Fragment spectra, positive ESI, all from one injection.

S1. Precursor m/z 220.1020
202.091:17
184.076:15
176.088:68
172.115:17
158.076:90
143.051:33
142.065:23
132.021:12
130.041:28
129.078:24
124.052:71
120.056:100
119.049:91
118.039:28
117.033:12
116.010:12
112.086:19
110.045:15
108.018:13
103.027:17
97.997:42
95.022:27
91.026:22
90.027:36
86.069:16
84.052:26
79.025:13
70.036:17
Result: Neutral losses: H2O to 202.091. Retention time: 44 s.

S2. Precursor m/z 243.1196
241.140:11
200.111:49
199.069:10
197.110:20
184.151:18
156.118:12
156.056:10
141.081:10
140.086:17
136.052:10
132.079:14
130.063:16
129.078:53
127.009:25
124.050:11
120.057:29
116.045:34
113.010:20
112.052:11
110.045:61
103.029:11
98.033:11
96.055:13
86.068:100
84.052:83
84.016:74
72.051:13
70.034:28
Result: Fragments with one fitting formula: 124.050 C5H6N3O+, 96.055 C4H6N3+. Retention time: 44 s.

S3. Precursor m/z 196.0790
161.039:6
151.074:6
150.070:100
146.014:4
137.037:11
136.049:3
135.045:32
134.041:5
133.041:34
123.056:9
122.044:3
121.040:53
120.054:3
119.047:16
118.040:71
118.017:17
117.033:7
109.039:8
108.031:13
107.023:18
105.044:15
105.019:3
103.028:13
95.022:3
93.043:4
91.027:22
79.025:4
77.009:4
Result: Not annotated. Retention time: 62 s.

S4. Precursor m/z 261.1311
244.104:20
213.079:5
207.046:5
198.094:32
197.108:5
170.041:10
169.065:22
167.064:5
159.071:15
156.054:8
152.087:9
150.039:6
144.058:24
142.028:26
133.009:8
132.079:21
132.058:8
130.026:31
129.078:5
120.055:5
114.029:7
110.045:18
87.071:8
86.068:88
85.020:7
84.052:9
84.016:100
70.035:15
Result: Neutral losses: NH3 to 244.104. Fragments with one fitting formula: 120.055 C6H6N3+. Retention time: 68 s.

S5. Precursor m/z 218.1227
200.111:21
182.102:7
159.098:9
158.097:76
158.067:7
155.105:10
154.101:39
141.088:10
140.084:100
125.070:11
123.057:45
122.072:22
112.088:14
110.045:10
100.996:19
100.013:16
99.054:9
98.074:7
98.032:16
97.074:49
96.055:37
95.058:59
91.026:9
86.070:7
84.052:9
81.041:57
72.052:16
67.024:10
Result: Neutral losses: H2O to 200.111. Fragments with one fitting formula: 96.055 C4H6N3+. Retention time: 72 s.

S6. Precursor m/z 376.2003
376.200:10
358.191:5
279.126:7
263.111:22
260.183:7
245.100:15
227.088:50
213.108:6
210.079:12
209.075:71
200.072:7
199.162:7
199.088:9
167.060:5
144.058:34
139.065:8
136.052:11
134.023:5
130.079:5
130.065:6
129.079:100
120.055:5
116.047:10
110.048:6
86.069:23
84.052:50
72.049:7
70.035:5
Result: Fragments with one fitting formula: 130.065 C9H8N+, 120.055 C6H6N3+. Retention time: 73 s.

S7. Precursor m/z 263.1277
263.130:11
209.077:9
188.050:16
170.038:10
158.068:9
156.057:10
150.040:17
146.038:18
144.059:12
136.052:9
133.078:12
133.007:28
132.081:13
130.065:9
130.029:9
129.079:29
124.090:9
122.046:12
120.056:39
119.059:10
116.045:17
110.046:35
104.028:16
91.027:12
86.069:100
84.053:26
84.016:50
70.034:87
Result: Fragments with one fitting formula: 132.081 C9H10N+, 130.065 C9H8N+. Retention time: 75 s.

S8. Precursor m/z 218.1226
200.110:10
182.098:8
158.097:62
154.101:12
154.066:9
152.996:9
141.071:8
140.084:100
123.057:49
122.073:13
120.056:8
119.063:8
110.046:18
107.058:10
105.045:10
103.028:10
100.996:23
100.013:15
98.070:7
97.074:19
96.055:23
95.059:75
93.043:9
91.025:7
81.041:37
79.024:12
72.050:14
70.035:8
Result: Unassigned. Retention time: 75 s.

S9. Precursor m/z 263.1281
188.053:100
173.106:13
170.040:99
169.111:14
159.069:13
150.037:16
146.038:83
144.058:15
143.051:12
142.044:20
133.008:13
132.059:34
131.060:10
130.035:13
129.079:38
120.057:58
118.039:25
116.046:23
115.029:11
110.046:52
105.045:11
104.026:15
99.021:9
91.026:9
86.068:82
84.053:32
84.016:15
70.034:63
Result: Fragments with one fitting formula: 131.060 C8H7N2+, 118.039 C6H4N3+, 105.045 C6H5N2+. Retention time: 81 s.

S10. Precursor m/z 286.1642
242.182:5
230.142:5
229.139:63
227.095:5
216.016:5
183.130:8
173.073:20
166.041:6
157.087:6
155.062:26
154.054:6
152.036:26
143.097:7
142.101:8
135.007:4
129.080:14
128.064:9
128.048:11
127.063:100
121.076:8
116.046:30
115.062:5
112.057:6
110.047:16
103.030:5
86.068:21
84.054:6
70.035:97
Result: Fragments with one fitting formula: 157.087 C8H13O3+, 121.076 C7H9N2+. Retention time: 85 s.

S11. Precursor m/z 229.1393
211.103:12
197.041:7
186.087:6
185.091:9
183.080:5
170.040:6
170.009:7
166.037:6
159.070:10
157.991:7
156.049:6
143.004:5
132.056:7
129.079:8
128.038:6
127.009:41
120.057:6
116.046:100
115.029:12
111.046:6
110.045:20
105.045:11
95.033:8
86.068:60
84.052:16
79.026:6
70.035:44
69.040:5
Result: Not annotated. Retention time: 88 s.

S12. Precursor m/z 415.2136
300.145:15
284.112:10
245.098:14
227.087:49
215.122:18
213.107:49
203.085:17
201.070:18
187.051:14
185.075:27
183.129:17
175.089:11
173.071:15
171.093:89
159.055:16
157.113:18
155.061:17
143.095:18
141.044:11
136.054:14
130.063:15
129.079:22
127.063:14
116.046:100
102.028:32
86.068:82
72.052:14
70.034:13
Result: Fragments with one fitting formula: 141.044 C9H5N2+. Retention time: 89 s.

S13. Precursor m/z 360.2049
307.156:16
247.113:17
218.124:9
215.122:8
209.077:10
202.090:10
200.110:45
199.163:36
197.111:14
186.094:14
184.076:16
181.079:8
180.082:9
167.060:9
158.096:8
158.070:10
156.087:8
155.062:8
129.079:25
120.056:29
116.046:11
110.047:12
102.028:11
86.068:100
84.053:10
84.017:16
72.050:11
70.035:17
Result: Fragments with one fitting formula: 158.096 C11H12N+. Retention time: 93 s.

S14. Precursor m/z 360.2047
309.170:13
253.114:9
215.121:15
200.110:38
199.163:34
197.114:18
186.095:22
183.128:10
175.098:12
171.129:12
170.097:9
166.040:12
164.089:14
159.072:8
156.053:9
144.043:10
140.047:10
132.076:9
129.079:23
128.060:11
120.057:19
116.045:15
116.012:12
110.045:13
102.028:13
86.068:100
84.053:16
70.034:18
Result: Fragments with one fitting formula: 170.097 C12H12N+. Retention time: 95 s.

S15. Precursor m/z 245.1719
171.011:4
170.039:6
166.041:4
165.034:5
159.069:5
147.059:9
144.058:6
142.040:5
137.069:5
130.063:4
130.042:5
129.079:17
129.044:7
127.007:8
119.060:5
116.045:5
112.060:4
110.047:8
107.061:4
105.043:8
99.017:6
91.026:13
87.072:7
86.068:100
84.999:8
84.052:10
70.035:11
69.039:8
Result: Not annotated. Retention time: 96 s.

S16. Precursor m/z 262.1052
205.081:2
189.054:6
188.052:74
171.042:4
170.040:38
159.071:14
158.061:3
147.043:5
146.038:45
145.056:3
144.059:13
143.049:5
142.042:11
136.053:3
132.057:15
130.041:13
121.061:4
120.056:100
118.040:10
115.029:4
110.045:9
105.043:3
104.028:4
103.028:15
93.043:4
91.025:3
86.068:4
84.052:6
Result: Tentative composition C10H12N7O2+. This scan alone may not settle the call. Some main peaks are unassigned, so the spectrum may be mixed. Retention time: 97 s.

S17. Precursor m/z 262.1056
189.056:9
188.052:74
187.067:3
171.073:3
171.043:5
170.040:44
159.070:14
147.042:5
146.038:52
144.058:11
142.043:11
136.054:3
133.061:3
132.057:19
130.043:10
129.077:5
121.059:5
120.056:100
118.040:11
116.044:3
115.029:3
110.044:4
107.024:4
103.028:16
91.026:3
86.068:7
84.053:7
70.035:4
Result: Tentative composition C10H12N7O2+. This scan alone may not settle the call. Some main peaks are unassigned, so the spectrum may be mixed. Retention time: 98 s.

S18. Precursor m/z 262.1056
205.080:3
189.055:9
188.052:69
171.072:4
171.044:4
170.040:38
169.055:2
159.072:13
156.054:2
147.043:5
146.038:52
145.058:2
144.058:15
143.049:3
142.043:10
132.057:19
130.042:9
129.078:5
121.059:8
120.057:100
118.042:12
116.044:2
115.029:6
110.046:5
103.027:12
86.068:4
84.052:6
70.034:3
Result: Tentative composition C10H12N7O2+. This scan alone may not settle the call. Some main peaks are unassigned, so the spectrum may be mixed. Retention time: 99 s.

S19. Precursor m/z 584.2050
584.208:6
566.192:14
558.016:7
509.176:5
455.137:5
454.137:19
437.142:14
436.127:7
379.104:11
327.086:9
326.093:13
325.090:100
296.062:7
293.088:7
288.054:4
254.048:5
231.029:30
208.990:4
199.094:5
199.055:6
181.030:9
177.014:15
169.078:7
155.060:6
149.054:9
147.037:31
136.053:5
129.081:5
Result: Neutral losses: H2O to 566.192. Tentative formulas, best first: C27H35N3NaO8S+ (score 0.30, explains 89%). Retention time: 100 s.

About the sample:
Sample origin: Polyporus leptocephalus
Acquired on: impact HD
Setting: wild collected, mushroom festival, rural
Extract: methanol
Material: mushroom fruiting body tissue
Data set: Mount Pisgah Mushrooms 2019 Samples
Tags: Mushrooms, Mount Pisgah
Repository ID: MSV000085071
